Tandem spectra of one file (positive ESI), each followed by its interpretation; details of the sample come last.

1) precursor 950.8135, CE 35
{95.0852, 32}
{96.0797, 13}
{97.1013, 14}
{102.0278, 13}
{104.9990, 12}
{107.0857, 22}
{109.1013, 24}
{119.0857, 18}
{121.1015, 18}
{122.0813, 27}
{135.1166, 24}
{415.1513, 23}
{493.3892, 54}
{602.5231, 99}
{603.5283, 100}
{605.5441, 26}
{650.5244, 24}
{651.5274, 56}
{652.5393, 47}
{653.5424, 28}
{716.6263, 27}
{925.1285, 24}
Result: Fragments: 493.3892 C30H53O5+, 135.1166 C10H15+, 109.1013 C8H13+, 95.0852 C7H11+. Ion formula C61H108NO6+; adduct and structure open. Eluted at 12.0 min.

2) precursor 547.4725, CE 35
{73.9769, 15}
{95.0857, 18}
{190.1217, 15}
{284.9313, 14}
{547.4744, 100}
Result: Tentative composition C35H63O4+. This scan alone may not settle the call. Eluted at 12.0 min.

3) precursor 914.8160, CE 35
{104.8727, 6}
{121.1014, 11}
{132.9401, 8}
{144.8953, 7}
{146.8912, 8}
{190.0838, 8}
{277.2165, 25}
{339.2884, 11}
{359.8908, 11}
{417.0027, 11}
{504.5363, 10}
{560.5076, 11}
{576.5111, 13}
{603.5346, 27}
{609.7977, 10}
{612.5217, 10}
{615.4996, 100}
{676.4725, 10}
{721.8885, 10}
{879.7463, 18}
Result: Tentative composition C58H108NO6+. Eluted at 12.0 min.

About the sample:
Organism: Homo sapiens
Acquired on: Obitrap ID-X Tribrid
Time: 2-10 days (fresh, pre-placement)
Clinical group: deceased body donor
Method: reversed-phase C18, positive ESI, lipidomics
Decomposition stage: Fresh
Material: tibial bone
Data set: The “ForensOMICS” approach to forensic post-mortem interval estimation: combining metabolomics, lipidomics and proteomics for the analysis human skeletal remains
